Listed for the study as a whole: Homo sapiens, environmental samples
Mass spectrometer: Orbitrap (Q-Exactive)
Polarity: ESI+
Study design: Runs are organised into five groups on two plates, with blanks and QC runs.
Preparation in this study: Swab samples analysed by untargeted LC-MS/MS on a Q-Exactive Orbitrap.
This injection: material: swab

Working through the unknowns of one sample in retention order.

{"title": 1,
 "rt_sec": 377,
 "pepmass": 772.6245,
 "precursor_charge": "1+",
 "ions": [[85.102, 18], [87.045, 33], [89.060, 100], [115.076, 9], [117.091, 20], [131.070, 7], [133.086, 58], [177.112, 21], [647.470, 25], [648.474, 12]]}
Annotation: Small ions: 117.091 C6H13O2+, 115.076 C6H11O2+, 89.060 C4H9O2+, 87.045 C4H7O2+, 85.102 C6H13+. Commonly read as 89.060 (polyethylene glycol unit), though other structures fit.

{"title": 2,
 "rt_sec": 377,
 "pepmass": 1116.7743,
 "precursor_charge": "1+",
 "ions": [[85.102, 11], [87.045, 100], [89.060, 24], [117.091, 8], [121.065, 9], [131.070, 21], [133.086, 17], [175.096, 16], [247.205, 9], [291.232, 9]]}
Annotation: Small ions: 121.065 C8H9O+, 117.091 C6H13O2+, 89.060 C4H9O2+, 87.045 C4H7O2+, 85.102 C6H13+. Commonly read as 89.060 (polyethylene glycol unit), though other structures fit.

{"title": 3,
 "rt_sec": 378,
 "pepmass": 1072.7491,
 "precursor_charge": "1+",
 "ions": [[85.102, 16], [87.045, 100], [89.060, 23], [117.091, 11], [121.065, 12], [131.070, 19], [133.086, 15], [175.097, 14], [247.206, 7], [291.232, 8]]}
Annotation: Small ions: 131.070 C6H11O3+, 121.065 C8H9O+, 117.091 C6H13O2+, 89.060 C4H9O2+, 87.045 C4H7O2+, 85.102 C6H13+. Commonly read as 89.060 (polyethylene glycol unit), though other structures fit.
